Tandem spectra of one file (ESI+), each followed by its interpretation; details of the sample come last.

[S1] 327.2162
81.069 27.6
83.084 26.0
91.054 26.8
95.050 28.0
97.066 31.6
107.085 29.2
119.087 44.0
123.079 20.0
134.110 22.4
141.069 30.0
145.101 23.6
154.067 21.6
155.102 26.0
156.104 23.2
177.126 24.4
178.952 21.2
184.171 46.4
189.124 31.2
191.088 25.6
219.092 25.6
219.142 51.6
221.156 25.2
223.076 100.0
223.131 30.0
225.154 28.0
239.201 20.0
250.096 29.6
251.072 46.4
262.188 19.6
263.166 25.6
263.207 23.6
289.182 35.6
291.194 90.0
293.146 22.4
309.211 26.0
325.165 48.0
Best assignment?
Ion formula probably C18H31O5+. Much of the strong signal is not assigned to this ion. It comes off at 2.7 min.

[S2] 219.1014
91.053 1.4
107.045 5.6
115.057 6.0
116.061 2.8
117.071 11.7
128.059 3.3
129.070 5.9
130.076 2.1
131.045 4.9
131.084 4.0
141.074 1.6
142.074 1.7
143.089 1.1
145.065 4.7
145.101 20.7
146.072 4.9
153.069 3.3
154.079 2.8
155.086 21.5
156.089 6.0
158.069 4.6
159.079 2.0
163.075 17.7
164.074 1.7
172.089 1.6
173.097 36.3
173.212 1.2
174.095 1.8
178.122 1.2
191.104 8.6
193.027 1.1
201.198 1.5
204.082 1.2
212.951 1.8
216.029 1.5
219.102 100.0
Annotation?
The ion is C13H15O3+. A better scan would help confirm this. It comes off at 2.8 min.

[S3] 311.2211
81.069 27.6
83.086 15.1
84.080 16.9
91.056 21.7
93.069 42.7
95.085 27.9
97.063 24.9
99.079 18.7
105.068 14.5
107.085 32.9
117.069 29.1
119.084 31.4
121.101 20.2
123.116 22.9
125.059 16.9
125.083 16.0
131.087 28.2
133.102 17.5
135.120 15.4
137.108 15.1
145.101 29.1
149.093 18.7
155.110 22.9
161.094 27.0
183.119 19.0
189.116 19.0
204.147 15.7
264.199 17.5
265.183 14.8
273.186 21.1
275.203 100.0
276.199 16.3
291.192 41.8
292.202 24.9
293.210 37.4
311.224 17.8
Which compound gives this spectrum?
Mass differences fit H2O to 293.210. Low-mass fragments fit 137.108 C8H13N2+, 123.116 C9H15+, 121.101 C9H13+, 107.085 C8H11+, 95.085 C7H11+, 84.080 C5H10N+. Possible markers: 84.080 (lysine or pipecolate immonium). It comes off at 2.8 min.

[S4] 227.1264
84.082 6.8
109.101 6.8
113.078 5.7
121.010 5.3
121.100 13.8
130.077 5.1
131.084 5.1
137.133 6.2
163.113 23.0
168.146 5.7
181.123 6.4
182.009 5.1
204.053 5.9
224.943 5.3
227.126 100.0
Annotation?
Low-mass fragments fit 137.133 C10H17+, 109.101 C8H13+. It comes off at 2.7 min.

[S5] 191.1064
91.054 5.6 <C7H7+>
103.053 1.9
107.048 6.3 <C7H7O+ loss of C5H8O>
115.052 8.3
116.063 2.7
117.070 48.8 <C9H9+ loss of C3H6O2>
118.077 8.1 <C9H10+•>
119.088 2.8
128.059 1.7
130.076 2.4
145.101 70.4 <C11H13+ loss of CH2O2>
146.101 5.0
163.075 32.4 <C10H11O2+ loss of C2H4>
173.094 1.7
191.107 100.0 <C12H15O2+ precursor>
Annotation?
Likely formula C12H14O2 ([M+H]+, ion C12H15O2+). Estimated probability 0.80. It comes off at 2.8 min.

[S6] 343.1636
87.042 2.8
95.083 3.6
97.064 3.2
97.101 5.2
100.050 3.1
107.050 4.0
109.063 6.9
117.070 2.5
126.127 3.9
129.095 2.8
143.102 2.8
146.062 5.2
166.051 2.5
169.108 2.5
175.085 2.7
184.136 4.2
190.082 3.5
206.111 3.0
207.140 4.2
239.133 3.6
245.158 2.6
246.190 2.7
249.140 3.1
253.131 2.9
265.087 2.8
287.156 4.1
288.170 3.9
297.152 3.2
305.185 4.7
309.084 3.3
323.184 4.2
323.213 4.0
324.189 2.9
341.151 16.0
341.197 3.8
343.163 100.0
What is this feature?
The ion is C17H24N2NaO4+. This ion alone may not settle the call. It comes off at 2.7 min.

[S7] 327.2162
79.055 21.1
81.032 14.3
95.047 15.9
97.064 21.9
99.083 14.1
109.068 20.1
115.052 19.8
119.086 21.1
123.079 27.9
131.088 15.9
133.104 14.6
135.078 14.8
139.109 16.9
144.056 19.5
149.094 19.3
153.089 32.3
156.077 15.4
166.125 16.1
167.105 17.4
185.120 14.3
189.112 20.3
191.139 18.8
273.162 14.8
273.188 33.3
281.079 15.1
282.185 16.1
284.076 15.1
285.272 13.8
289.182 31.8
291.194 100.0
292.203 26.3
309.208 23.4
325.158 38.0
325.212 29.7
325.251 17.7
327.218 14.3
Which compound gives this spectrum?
Ion formula probably C18H31O5+. It comes off at 2.7 min.

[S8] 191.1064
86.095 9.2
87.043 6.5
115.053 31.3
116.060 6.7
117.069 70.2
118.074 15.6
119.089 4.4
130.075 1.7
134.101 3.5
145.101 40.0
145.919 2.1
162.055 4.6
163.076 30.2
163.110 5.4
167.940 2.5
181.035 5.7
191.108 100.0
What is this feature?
Mass differences fit CH2O2 to 145.101. Low-mass fragments fit 145.101 C11H13+, 117.069 C9H9+, 87.043 C4H7O2+. It comes off at 2.8 min.

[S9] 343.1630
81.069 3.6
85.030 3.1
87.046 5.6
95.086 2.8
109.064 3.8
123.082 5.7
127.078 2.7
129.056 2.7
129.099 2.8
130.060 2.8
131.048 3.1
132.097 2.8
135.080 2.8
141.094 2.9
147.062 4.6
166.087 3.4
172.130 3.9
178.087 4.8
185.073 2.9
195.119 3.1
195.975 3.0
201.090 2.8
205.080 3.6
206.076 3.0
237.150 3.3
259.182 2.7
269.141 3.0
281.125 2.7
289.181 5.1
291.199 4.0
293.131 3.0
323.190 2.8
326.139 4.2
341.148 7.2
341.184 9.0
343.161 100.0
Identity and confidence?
The ion is C17H24N2NaO4+. This ion alone may not settle the call. It comes off at 2.7 min.

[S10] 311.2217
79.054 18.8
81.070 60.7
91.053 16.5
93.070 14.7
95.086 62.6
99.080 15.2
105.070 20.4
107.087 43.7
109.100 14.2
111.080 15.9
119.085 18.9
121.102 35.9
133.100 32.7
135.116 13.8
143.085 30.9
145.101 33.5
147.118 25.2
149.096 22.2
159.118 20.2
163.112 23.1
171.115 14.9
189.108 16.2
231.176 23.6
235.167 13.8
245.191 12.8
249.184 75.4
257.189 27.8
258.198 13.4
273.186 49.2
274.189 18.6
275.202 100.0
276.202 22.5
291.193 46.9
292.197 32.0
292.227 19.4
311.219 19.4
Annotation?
The ion is C18H31O4+. It comes off at 2.8 min.

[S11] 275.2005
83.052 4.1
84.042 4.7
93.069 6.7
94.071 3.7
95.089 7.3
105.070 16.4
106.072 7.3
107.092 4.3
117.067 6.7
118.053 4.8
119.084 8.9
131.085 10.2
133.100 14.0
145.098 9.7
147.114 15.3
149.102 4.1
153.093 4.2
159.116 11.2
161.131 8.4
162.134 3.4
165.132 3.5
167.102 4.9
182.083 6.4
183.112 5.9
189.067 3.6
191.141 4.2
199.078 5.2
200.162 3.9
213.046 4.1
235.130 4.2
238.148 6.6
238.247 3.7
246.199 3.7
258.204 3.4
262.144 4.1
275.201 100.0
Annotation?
The ion is C18H27O2+. It comes off at 2.8 min.

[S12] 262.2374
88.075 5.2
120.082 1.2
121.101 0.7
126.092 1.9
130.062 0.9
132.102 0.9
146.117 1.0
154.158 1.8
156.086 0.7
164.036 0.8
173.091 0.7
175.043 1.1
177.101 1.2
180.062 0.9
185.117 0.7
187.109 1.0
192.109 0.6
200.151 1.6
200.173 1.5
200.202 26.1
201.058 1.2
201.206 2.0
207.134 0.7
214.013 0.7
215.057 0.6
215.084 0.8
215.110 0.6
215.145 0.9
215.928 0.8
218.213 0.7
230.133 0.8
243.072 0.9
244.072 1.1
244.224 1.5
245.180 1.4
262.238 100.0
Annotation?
Ion formula probably C14H32NO3+. A better scan would help confirm this. It comes off at 2.7 min.

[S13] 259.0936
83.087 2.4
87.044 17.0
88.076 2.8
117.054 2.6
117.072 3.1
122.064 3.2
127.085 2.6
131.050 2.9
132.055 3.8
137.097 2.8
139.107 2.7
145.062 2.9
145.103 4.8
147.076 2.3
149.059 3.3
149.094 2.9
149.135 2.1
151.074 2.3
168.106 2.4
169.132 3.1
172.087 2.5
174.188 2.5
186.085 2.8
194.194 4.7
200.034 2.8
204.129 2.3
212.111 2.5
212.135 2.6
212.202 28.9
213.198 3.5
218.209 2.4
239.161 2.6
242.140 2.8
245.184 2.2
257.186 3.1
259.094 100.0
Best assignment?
Ion formula probably C13H16NaO4+. This ion alone may not settle the call. It comes off at 2.8 min.

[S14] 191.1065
91.054 5.2 <C7H7+>
105.069 1.5
107.048 6.6 <C7H7O+ loss of C5H8O>
115.057 3.8
117.070 59.3 <C9H9+ loss of C3H6O2>
118.076 8.2
119.087 2.5
130.076 3.2
143.086 2.5
145.100 72.2 <C11H13+ loss of CH2O2>
146.103 3.6
155.085 1.5
163.075 39.4 <C10H11O2+ loss of C2H4>
164.081 2.2
164.980 1.7
167.976 1.9
191.106 100.0 <C12H15O2+ precursor>
Identity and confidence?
Likely formula C12H14O2 ([M+H]+, ion C12H15O2+). Estimated probability 0.80. It comes off at 2.8 min.

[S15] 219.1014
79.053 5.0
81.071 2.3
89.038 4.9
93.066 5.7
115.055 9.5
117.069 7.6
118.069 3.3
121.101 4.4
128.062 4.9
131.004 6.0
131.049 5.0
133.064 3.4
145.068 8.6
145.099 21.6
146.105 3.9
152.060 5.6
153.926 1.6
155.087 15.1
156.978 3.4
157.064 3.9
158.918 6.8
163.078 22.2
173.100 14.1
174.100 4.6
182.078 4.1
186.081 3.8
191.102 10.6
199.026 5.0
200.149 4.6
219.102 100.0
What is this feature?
The ion is C13H15O3+. It comes off at 2.8 min.

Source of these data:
Source: Homo sapiens
Acquired on: maXis
Study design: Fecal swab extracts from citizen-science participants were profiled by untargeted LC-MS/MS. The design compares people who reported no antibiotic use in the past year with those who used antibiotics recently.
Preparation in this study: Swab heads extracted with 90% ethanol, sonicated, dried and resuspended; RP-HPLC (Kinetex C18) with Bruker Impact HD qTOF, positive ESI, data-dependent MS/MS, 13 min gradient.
Extract: 90% ethanol
Method: RP C18 LC-MS/MS positive, maXis qTOF
Material: feces (swab extract)
Data set: AMG 500 antibiotics 09222016
